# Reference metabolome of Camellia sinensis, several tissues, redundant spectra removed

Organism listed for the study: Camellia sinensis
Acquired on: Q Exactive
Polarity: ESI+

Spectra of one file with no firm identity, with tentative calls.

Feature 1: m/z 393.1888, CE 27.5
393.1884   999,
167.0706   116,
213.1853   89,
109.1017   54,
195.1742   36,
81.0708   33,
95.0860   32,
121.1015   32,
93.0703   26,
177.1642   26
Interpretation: Fragments with one fitting formula: 121.1015 C9H13+, 109.1017 C8H13+, 95.0860 C7H11+, 93.0703 C7H9+. Ranked ion formulas (unconfirmed): C19H30NaO7+, score 0.17. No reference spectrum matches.

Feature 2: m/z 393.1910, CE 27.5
177.0913   999 C11H13O2+,
193.0863   457 C11H13O3+,
167.0707   140 C9H11O3+,
151.0757   124 C9H11O2+,
133.0651   109 C9H9O+,
105.0704   98 C8H9+,
161.0599   96 C10H9O2+,
221.1177   74 C13H17O3+,
195.1020   70 C11H15O3+,
91.0549   47 C7H7+
Interpretation: C21H29O7+; most likely C21H28O7 as [M+H]+. No structure assigned. Estimated probability 0.70.

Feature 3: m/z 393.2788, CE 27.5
119.0858   999 C9H11+,
105.0704   949 C8H9+,
93.0705   803 C7H9+,
145.1013   750 C11H13+,
81.0706   676 C6H9+,
95.0862   621 C7H11+,
133.1014   550 C10H13+,
95.0497   547 C6H7O+,
157.1014   545 C12H13+,
91.0549   529 C7H7+
Interpretation: C27H37O2+; most likely C27H36O2 as [M+H]+. No structure assigned. Estimated probability 0.75.
Chance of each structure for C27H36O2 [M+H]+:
- 3-hydroxy-10'-apo-alpha-carotenal, CC(C=CC=O)=CC=CC=C(C)C=CC=C(C)C=CC1C(C)=CC(O)CC1(C)C, p=37%
- none of these, p=63%

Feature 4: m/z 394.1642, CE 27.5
248.0954   999 C10H18NO4S+,
162.0222   746 C5H8NO3S+,
69.0708   683 C5H9+,
265.1219   551 C10H21N2O4S+,
84.0452   498 C4H6NO+,
130.0501   446 C5H8NO3+,
230.0849   424 C10H16NO3S+,
116.0169   372 C4H6NOS+,
319.1325   317 C13H23N2O5S+ (loss of C2H5NO2),
119.0529   313 C5H11OS+
Interpretation: Tentatively NC(CCC(=O)NC(CSCCCCCO)C(=O)NCC(=O)O)C(=O)O or a related isomer (C15H27N3O7S, [M+H]+). Estimated probability 0.51.
Chance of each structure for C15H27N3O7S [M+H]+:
- NC(CCC(=O)NC(CSCCCCCO)C(=O)NCC(=O)O)C(=O)O, p=11%
- CCCC(O)CSCC(NC(=O)CCC(N)C(=O)O)C(=O)NCC(=O)O, p=6%
- none of these, p=83%

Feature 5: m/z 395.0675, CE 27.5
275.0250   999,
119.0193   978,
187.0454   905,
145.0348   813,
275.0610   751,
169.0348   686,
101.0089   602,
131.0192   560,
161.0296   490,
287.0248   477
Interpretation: No confident formula. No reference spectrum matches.

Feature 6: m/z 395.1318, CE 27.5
395.1317   999 C17H24NaO9+ (precursor),
233.0785   68 C11H14NaO4+,
232.0711   61 C11H13NaO4+•,
185.0426   32 C6H10NaO5+,
91.0549   28 C7H7+,
98.9759   13,
85.0291   11 C4H5O2+,
69.0342   10 C4H5O+,
81.0707   8 C6H9+,
217.0477   8 C10H10NaO4+
Interpretation: [M+Na]+ of C17H24O9; probably Syringin, COc1cc(C=CCO)cc(OC)c1OC1OC(CO)C(O)C(O)C1O or a near isomer. Estimated probability 0.89.
Chance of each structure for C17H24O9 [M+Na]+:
- Syringin, COc1cc(C=CCO)cc(OC)c1OC1OC(CO)C(O)C(O)C1O, p=25%
- none of these, p=75%

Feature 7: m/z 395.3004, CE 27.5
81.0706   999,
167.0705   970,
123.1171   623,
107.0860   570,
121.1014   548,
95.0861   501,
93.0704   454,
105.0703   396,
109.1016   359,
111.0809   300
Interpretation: Ranked ion formulas (unconfirmed): C20H43O7+, score 0.72. The first would be C20H42O7 as [M+H]+. Under C20H43O7+: fragment formulas: 167.0705 C9H11O3+, 123.1171 C9H15+, 121.1014 C9H13+, 111.0809 C7H11O+, 109.1016 C8H13+, 107.0860 C8H11+, 105.0703 C8H9+, 95.0861 C7H11+, 93.0704 C7H9+, 81.0706 C6H9+. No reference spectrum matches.

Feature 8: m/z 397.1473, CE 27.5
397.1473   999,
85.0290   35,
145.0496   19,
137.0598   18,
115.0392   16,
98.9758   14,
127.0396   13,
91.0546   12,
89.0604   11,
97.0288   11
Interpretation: Fragments with one fitting formula: 127.0396 C6H7O3+, 115.0392 C5H7O3+, 97.0288 C5H5O2+, 91.0546 C7H7+, 89.0604 C4H9O2+, 85.0290 C4H5O2+. Commonly read as 91.0546 (benzyl or tropylium), 89.0604 (polyethylene glycol unit), though other structures fit. No confident formula. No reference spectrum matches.

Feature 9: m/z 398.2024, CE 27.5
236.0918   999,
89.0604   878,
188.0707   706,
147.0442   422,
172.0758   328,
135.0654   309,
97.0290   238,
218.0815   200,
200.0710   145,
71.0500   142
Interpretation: Fragments with one fitting formula: 97.0290 C5H5O2+, 89.0604 C4H9O2+. Commonly read as 89.0604 (polyethylene glycol unit), though other structures fit. No confident formula. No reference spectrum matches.

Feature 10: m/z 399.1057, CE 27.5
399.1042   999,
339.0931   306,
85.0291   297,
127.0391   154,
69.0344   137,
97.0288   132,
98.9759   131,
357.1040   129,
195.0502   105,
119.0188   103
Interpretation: Fragments with one fitting formula: 127.0391 C6H7O3+, 97.0288 C5H5O2+, 85.0291 C4H5O2+. No confident formula. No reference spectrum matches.

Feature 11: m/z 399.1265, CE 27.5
399.1264   999 C16H24NaO10+ (precursor),
85.0288   10 C4H5O2+,
71.0485   8 C4H7O+,
98.9758   7,
153.0179   7 C7H5O4+,
97.0287   6 C5H5O2+,
136.0616   6,
237.0741   6 C10H14NaO5+
Interpretation: Ion formula probably C16H24NaO10+. Estimated probability 0.80.

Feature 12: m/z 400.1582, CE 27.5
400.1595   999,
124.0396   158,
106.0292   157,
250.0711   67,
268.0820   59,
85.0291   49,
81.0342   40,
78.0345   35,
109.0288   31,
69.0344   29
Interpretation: Fragments with one fitting formula: 124.0396 C6H6NO2+, 109.0288 C6H5O2+, 85.0291 C4H5O2+, 81.0342 C5H5O+, 78.0345 C5H4N+. No confident formula. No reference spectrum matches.

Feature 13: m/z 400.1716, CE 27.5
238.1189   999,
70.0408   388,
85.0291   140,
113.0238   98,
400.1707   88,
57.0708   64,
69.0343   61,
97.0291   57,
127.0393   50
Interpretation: Losses from the precursor: C6H10O5 to 238.1189. Fragments with one fitting formula: 113.0238 C5H5O3+, 97.0291 C5H5O2+, 85.0291 C4H5O2+. No confident formula. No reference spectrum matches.

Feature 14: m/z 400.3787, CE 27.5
400.3787   999 C24H50NO3+ (precursor),
338.3418   274 C22H44NO+ (loss of C2H6O2),
88.0764   250 C4H10NO+,
70.0659   125 C4H8N+,
102.0919   103 C5H12NO+,
55.0551   79 C4H7+,
69.0707   64 C5H9+,
83.0862   30 C6H11+,
382.3677   24 C24H48NO2+ (loss of H2O),
57.0706   20 C4H9+
Interpretation: C24H50NO3+; most likely C24H49NO3 as [M+H]+. No structure assigned. Estimated probability 0.73.
Chance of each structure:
- CCCCCCCCC=CCCCCCCCCN(CCO)CCOCCO as [M+H]+, p=34%
- tris(2-hydroxyethyl)-[(Z)-octadec-9-enyl]azanium, CCCCCCCCC=CCCCCCCCC[N+](CCO)(CCO)CCO as [M]+, p=4%
- none of these, p=62%

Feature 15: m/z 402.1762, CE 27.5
240.1230   999 C12H18NO4+,
194.1178   430 C11H16NO2+,
176.1072   233 C11H14NO+,
85.0291   179 C4H5O2+,
121.0651   154 C8H9O+,
123.0444   152 C7H7O2+,
165.0550   103 C9H9O3+,
119.0495   85 C8H7O+,
402.1767   76 C18H28NO9+ (precursor),
97.0291   71 C5H5O2+
Interpretation: C18H28NO9+; most likely C18H27NO9 as [M+H]+. No structure assigned. Estimated probability 0.82.

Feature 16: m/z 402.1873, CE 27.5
240.1344   999 C11H18N3O3+,
70.0408   681,
141.0911   114 C8H13O2+,
123.0808   79 C8H11O+,
95.0861   68 C7H11+,
85.0292   59 C4H5O2+,
109.0653   40 C7H9O+
Interpretation: Ion formula probably C17H28N3O8+. Estimated probability 0.51.

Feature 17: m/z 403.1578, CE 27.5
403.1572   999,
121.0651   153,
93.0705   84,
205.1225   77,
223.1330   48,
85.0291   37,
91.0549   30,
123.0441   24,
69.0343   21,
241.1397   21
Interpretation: Fragments with one fitting formula: 123.0441 C7H7O2+, 121.0651 C8H9O+, 93.0705 C7H9+, 91.0549 C7H7+, 85.0291 C4H5O2+. Commonly read as 91.0549 (benzyl or tropylium), though other structures fit. No confident formula. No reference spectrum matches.

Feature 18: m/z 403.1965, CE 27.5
121.0651   999 C8H9O+,
93.0705   605 C7H9+,
205.1225   585 C13H17O2+,
223.1325   272 C13H19O3+,
123.0441   166 C7H7O2+,
85.0293   134 C4H5O2+,
159.1168   130 C12H15+,
91.0546   126 C7H7+,
69.0342   110 C4H5O+,
83.0499   110 C5H7O+
Interpretation: C19H31O9+; most likely C19H30O9 as [M+H]+. No structure assigned. Estimated probability 0.79.

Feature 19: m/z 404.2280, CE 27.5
189.1274   999 C13H17O+,
166.0865   533 C9H12NO2+,
177.0548   357 C10H9O3+,
138.0915   230,
220.0969   212 C12H14NO3+,
372.1444   189,
56.0504   169,
147.1171   167 C11H15+,
165.0546   136 C9H9O3+,
145.1013   132 C11H13+
Interpretation: Ion formula probably C19H34NO8+. Estimated probability 0.83.

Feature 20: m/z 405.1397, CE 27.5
169.0498   999 C8H9O4+,
85.0292   499 C4H5O2+,
141.0548   361 C7H9O3+,
127.0393   246 C6H7O3+,
145.0497   178 C6H9O4+,
109.0289   163 C6H5O2+,
69.0344   159 C4H5O+,
97.0291   146 C5H5O2+,
81.0343   98 C5H5O+,
126.0316   89
Interpretation: C17H25O11+; most likely C17H24O11 as [M+H]+. No structure assigned. Estimated probability 0.86.

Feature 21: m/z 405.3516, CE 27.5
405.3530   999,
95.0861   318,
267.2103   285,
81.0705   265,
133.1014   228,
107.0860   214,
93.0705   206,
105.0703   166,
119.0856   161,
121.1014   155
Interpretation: Ranked ion formulas (unconfirmed): C30H45+, score 0.85. Under C30H45+: peaks explained: 267.2103 C20H27+, 133.1014 C10H13+, 121.1014 C9H13+, 119.0856 C9H11+, 107.0860 C8H11+, 105.0703 C8H9+, 95.0861 C7H11+, 93.0705 C7H9+, 81.0705 C6H9+. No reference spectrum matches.

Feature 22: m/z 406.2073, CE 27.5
259.1113   999,
227.1279   648 C12H19O4+,
85.0655   374 C5H9O+,
133.1013   353 C10H13+,
209.1173   344 C12H17O3+,
162.0222   294,
84.0451   283,
191.1429   272 C13H19O+,
116.0168   270,
191.1069   258 C12H15O2+
Interpretation: Composition C18H32NO9+; not identified further. Estimated probability 1.00.

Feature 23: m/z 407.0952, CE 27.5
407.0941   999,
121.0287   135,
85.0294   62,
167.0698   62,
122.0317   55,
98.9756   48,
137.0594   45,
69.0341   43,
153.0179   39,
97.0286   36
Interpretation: Fragments with one fitting formula: 97.0286 C5H5O2+, 69.0341 C4H5O+. No confident formula. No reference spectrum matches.

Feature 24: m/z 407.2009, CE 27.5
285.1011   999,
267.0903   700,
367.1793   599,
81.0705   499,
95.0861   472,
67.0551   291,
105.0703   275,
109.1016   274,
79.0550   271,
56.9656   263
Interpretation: Fragments with one fitting formula: 109.1016 C8H13+, 105.0703 C8H9+, 95.0861 C7H11+, 81.0705 C6H9+, 79.0550 C6H7+. No confident formula. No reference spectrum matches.

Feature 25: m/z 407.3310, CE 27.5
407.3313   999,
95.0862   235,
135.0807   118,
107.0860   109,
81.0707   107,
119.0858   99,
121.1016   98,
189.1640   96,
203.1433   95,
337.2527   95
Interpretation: Ranked ion formulas (unconfirmed): C29H43O+, score 0.89. Under C29H43O+: fragments: 337.2527 C24H33O+, 203.1433 C14H19O+, 189.1640 C14H21+, 135.0807 C9H11O+, 121.1016 C9H13+, 119.0858 C9H11+, 107.0860 C8H11+, 95.0862 C7H11+, 81.0707 C6H9+. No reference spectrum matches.

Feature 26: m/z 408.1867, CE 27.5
167.0705   999 C9H11O3+,
211.0966   151 C11H15O4+,
229.1071   139 C11H17O5+,
85.0291   52 C4H5O2+
Interpretation: Tentatively COc1cc(CC(O)CO)cc(OC)c1OC1OC(CO)C(O)C(O)C1O or a related isomer (C17H26O10, [M+NH4]+). Estimated probability 0.52.
Chance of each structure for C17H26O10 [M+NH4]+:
- COc1cc(CC(O)CO)cc(OC)c1OC1OC(CO)C(O)C(O)C1O, p=52%
- Todatriol glucoside, COc1cc(CC(O)COC2OC(CO)C(O)C(O)C2O)cc(O)c1OC, p=10%
- COc1cc(CC(O)COC2OC(CO)C(O)C(O)C2O)cc(OC)c1O, p=6%
- none of these, p=32%

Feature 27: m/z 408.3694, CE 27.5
195.1230   999 C8H19O5+,
89.0604   738,
133.0862   329,
408.3739   302 C22H50NO5+ (precursor),
95.0863   153 C7H11+,
177.1123   89,
109.1016   83 C8H13+,
107.0862   81 C8H11+,
81.0706   73 C6H9+,
69.0707   66 C5H9+
Interpretation: C22H50NO5+; most likely C22H46O5 as [M+NH4]+. No structure assigned. Class: Organooxygen compounds. Estimated probability 0.82.
Chance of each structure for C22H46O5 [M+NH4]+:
- 2-[2-[2-(2-tetradecoxyethoxy)ethoxy]ethoxy]ethanol, CCCCCCCCCCCCCCOCCOCCOCCOCCO, p=23%
- CCCCCCCCCCCCC(C)OCCOCCOCCOCCO (in silico), p=3%
- none of these, p=74%

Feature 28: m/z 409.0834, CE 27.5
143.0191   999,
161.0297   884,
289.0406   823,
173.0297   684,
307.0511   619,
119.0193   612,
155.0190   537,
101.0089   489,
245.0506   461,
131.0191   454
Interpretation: No confident formula. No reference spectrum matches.

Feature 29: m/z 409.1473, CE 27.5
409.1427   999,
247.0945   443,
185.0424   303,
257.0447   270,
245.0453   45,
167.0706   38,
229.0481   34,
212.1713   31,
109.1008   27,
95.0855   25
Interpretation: Losses from the precursor: C6H10O5 to 247.0945. Fragments with one fitting formula: 109.1008 C8H13+, 95.0855 C7H11+. No confident formula. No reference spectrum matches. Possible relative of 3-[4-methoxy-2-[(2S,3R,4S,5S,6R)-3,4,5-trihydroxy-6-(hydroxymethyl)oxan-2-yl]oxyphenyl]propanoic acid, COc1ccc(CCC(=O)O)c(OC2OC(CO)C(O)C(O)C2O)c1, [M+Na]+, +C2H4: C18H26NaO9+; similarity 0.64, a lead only.

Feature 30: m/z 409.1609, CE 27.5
409.1609   999 C19H25N2O8+ (precursor),
271.1080   233 C15H15N2O3+,
391.1504   182 C19H23N2O7+ (loss of H2O),
341.1137   138 C18H17N2O5+ (loss of CH8O3),
373.1402   123 C19H21N2O6+ (loss of 2 H2O),
323.1024   75 C18H15N2O4+ (loss of CH10O4),
253.0976   64,
313.1184   61 C17H17N2O4+ (loss of C2H8O4),
239.0817   54,
243.1131   50 C14H15N2O2+
Interpretation: C19H25N2O8+; most likely C19H24N2O8 as [M+H]+. No structure assigned. Estimated probability 0.76.

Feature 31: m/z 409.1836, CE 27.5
409.1836   999 C19H30NaO8+ (precursor),
125.0963   15 C8H13O+,
247.1311   11 C13H20NaO3+,
229.1208   10 C13H18NaO2+,
133.1015   9 C10H13+,
167.0701   9 C9H11O3+,
81.0706   8 C6H9+,
105.0707   7 C8H9+,
153.0185   7 C7H5O4+,
211.1696   7 C13H23O2+
Interpretation: Ion formula probably C19H30NaO8+. Estimated probability 0.79.
Chance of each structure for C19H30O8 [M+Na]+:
- Macarangioside D, CC(C=CC1C(CO)=CC(=O)CC1(C)C)OC1OC(CO)C(O)C(O)C1O, p=16%
- CC1=CC(=O)CC(C)(C)C1C=CC(CO)OC1OC(CO)C(O)C(O)C1O, p=9%
- none of these, p=75%

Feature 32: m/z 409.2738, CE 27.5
105.0703   999 C8H9+,
119.0858   693 C9H11+,
221.1537   573 C14H21O2+,
147.1169   555 C11H15+,
93.0704   480 C7H9+,
95.0497   470 C6H7O+,
409.2728   433 C27H37O3+ (precursor),
95.0861   414 C7H11+,
81.0706   373 C6H9+,
145.1012   360 C11H13+
Interpretation: C27H37O3+; most likely C27H36O3 as [M+H]+. No structure assigned. Estimated probability 0.80.
Chance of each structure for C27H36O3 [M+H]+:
- Apo-10'-violaxanthal, CC(C=CC=O)=CC=CC=C(C)C=CC=C(C)C=CC12OC1(C)CC(O)CC2(C)C, p=23%
- CC(C=CC=O)=CC=CC=C(C)C=CC=C(C)C1C=C2C(C)(C)CC(O)CC2(C)O1 (in silico), p=5%
- CC(=O)CCCC(C)(C)C(=O)C=CC(C)=CC=CC(C)=CC=CC=C(C)C=CC=O, p=3%
- none of these, p=69%

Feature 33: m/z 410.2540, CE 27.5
410.2538   999 C22H36NO6+ (precursor),
237.0757   692 C12H13O5+,
200.2010   550 C12H26NO+,
193.0497   549 C10H9O4+,
149.0235   479 C8H5O3+,
88.0763   175 C4H10NO+,
70.0659   167 C4H8N+,
102.0917   124 C5H12NO+,
57.0708   59 C4H9+,
285.1009   55
Interpretation: C22H36NO6+; most likely C22H35NO6 as [M+H]+. No structure assigned. Estimated probability 0.73.
Chance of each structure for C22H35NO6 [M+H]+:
- CCCCCCCCN(CCO)CCOC(=O)c1ccc(C(=O)OCCO)cc1 (in silico), p=16%
- none of these, p=84%

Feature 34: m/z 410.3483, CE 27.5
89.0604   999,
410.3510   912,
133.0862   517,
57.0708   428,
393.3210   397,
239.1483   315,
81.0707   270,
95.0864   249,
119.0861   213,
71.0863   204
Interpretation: Fragments with one fitting formula: 133.0862 C6H13O3+, 119.0861 C9H11+, 89.0604 C4H9O2+, 71.0863 C5H11+. Commonly read as 133.0862 (polyethylene glycol unit), 89.0604 (polyethylene glycol unit), though other structures fit. No confident formula. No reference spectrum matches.
